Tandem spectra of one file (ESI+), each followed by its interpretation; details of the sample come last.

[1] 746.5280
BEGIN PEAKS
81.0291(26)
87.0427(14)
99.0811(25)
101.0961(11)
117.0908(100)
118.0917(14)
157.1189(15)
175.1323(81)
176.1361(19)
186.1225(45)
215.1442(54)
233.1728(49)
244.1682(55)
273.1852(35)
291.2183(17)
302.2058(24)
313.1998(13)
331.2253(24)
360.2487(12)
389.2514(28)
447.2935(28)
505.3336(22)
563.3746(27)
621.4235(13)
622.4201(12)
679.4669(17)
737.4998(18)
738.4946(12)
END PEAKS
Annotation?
By mass alone: 101.0961 C6H13O+, 99.0811 C6H11O+. No confident formula. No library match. Eluted at 503 s.

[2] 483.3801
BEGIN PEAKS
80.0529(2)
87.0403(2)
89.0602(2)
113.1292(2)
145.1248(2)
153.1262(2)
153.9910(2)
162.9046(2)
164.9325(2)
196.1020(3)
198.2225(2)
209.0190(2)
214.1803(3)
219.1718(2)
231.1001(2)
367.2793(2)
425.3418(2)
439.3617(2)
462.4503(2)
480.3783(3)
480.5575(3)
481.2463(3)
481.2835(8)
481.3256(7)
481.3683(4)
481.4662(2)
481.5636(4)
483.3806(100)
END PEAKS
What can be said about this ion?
Ion formula probably C30H52NaO3+. Another ion of the same compound would help confirm this. Eluted at 506 s.

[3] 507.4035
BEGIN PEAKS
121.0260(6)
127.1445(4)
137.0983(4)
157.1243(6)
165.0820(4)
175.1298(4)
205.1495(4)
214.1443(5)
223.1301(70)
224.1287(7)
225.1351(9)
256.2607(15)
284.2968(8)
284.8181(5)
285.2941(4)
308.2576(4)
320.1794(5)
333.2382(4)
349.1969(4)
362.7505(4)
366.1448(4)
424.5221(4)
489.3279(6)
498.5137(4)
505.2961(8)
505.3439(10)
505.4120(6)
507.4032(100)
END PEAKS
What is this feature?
Likely formula C29H56O5 ([M+Na]+, ion C29H56NaO5+). A better scan would help confirm this. Confidence 0.76. Eluted at 507 s.
Peaks: 121.0260 C5H6NaO2+ | 223.1301 C11H20NaO3+ | 333.2382 C19H34NaO3+ (C10H22O2 lost) | 507.4032 C29H56NaO5+ precursor

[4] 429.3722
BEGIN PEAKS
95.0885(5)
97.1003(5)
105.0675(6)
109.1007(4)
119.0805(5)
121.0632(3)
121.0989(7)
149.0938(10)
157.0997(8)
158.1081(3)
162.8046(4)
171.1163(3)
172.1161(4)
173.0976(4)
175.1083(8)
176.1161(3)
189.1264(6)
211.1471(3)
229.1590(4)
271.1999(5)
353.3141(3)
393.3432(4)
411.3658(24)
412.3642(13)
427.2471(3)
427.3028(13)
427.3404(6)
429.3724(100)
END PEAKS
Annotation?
The ion is C29H49O2+. Eluted at 508 s.

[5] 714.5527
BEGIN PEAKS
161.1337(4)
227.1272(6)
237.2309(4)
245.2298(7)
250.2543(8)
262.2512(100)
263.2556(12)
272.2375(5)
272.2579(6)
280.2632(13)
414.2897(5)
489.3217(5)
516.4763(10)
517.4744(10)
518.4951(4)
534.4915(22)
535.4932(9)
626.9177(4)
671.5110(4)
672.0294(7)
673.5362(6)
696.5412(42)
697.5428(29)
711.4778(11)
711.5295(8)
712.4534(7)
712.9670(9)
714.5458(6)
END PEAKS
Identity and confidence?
Tentatively the lipid HexCer 34:2;O3 (C40H75NO9, [M+H]+). Confidence 0.58. Eluted at 510 s.
Peaks: 227.1272 C12H19O4+ | 262.2512 C18H32N+ | 272.2375 C19H30N+ | 272.2579 C16H34NO2+ | 280.2632 C18H34NO+ | 516.4763 C34H62NO2+ (C6H14O7 lost) | 517.4744 C38H61+ (C2H15NO9 lost) | 518.4951 C34H64NO2+ (C6H12O7 lost) | 671.5110 C38H71O9+ (C2H5N lost) | 696.5412 C40H74NO8+ (H2O lost) | 714.5458 C40H76NO9+ precursor

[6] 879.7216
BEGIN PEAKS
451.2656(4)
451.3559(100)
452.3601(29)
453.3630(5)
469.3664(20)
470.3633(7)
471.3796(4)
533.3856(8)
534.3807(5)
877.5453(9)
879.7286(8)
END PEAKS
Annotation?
Ion formula probably C58H96NaO4+. Likely class: Steroids and steroid derivatives. Confidence 0.88. Eluted at 511 s.
Peaks: 471.3796 C29H52NaO3+ | 879.7286 C58H96NaO4+ precursor

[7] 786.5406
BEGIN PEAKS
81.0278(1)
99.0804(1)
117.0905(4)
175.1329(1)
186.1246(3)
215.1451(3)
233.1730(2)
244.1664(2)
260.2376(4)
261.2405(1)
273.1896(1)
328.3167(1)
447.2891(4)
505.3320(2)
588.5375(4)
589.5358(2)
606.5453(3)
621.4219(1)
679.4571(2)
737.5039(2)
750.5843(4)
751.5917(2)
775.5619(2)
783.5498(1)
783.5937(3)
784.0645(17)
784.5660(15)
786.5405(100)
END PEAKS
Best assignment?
Ion formula probably C46H77NO7P+. A better scan would help confirm this. Eluted at 513 s.

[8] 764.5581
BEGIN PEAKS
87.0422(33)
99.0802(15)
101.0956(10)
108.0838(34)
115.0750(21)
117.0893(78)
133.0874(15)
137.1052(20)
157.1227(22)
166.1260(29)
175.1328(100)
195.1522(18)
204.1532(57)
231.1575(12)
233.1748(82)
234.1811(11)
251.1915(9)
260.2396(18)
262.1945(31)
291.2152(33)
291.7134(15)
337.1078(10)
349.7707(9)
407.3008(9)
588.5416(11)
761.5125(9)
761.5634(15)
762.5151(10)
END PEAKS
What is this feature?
Ion formula probably C44H79NO7P+. A better scan would help confirm this. Eluted at 514 s.

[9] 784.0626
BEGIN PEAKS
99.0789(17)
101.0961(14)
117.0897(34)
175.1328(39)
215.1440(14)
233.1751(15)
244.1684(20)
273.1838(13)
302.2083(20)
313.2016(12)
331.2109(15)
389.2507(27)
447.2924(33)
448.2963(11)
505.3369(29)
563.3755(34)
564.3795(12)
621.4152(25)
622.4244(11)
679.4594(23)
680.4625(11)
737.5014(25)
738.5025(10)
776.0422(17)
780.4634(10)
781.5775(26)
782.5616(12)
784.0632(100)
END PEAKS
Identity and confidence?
By mass alone: 101.0961 C6H13O+. No confident formula. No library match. Eluted at 515 s.

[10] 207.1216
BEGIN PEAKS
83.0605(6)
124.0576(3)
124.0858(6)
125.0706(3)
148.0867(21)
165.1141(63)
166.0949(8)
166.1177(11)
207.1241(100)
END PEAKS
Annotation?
Likely formula C10H14N4O ([M+H]+, ion C10H15N4O+). Confidence 0.80. Eluted at 517 s.
Peaks: 83.0605 C4H7N2+ (C6H8N2O lost) | 124.0858 C6H10N3+ (C4H5NO lost) | 125.0706 C6H9N2O+ (C4H6N2 lost) | 148.0867 C8H10N3+ (C2H5NO lost) | 165.1141 C8H13N4+ (C2H2O lost) | 207.1241 C10H15N4O+ precursor

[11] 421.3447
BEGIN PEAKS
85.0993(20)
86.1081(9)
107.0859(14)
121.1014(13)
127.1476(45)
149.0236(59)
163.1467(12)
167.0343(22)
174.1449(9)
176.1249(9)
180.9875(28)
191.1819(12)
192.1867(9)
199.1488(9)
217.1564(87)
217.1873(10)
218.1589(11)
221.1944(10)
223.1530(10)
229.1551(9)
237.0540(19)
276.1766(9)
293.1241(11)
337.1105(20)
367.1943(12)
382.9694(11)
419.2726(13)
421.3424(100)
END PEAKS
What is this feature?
By mass alone: 127.1476 C9H19+, 121.1014 C9H13+, 107.0859 C8H11+. No confident formula. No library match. Eluted at 518 s.

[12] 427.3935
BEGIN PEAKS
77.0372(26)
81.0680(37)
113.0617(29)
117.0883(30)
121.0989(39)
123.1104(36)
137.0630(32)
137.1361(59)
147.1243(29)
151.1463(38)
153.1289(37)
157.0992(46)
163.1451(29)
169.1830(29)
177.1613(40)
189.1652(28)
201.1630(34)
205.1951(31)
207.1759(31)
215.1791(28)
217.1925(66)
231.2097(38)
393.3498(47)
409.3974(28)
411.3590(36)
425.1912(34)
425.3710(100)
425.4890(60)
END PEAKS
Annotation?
Ion formula probably C30H51O+. Eluted at 518 s.

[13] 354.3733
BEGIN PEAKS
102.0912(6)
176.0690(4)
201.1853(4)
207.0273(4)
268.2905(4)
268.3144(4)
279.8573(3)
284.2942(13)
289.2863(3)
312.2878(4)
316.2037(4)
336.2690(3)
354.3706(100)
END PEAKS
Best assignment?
[M+H]+ of C23H47NO; a weak lead is amylamine-C18:0, CCCCCCCCCCCCCCCCCC(=O)NCCCCC or something close to it. Eluted at 518 s.

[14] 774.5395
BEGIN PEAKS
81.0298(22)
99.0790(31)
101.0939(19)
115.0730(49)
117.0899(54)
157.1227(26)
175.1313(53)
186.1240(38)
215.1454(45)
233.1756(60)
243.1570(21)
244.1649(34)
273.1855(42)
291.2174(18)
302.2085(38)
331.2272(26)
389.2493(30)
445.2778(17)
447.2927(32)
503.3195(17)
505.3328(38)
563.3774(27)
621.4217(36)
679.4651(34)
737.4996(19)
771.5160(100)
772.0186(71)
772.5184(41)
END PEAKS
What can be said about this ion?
By mass alone: 157.1227 C9H17O2+. No confident formula. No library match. Eluted at 519 s.

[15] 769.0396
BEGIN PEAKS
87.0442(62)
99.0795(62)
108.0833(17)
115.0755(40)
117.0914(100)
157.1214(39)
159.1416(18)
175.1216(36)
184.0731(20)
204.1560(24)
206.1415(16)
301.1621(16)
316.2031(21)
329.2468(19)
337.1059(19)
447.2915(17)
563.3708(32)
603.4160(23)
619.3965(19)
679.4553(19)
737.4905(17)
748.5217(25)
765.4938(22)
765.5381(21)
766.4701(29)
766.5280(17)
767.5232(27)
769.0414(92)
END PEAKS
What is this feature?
By mass alone: 117.0914 C6H13O2+, 115.0755 C6H11O2+, 87.0442 C4H7O2+. No confident formula. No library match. Eluted at 520 s.

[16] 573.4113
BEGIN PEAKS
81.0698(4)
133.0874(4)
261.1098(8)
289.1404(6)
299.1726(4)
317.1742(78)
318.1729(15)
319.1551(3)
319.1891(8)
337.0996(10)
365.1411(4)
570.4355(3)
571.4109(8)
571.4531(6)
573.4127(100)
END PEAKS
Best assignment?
Ion formula probably C35H57O6+. A better scan would help confirm this. Confidence 0.72. Eluted at 521 s.
Peaks: 81.0698 C6H9+ | 317.1742 C19H25O4+ | 319.1551 C18H23O5+ | 319.1891 C19H27O4+ | 573.4127 C35H57O6+ precursor

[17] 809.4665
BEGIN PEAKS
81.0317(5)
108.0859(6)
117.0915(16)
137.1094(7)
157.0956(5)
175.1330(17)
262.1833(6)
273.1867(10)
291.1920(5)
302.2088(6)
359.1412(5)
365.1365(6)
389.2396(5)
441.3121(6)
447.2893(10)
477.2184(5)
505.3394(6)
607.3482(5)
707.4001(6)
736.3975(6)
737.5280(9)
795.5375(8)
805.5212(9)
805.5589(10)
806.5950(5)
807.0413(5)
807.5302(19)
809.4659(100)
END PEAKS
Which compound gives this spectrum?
Ion formula probably C43H69O14+. A better scan would help confirm this. Eluted at 521 s.

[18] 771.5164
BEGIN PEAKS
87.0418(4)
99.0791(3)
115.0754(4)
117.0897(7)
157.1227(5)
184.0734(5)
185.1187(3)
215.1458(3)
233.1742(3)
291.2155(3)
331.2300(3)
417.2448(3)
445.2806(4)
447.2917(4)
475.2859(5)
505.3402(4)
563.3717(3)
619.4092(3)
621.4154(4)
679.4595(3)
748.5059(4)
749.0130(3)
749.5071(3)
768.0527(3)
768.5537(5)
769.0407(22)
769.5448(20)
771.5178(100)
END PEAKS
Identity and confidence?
By mass alone: 157.1227 C9H17O2+, 115.0754 C6H11O2+. No confident formula. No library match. Eluted at 522 s.

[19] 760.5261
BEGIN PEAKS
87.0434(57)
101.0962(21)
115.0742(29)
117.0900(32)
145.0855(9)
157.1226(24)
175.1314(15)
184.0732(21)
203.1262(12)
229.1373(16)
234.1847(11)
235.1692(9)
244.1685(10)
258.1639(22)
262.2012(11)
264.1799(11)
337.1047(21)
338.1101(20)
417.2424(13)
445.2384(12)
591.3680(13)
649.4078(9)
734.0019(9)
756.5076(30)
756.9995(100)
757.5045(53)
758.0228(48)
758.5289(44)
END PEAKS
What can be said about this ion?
By mass alone: 157.1226 C9H17O2+, 101.0962 C6H13O+, 87.0434 C4H7O2+. No confident formula. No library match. Eluted at 522 s.

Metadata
Organism: Homo sapiens
Mass spectrometer: maXis
Run details: material: feces
Project: Danone fermentation study
MassIVE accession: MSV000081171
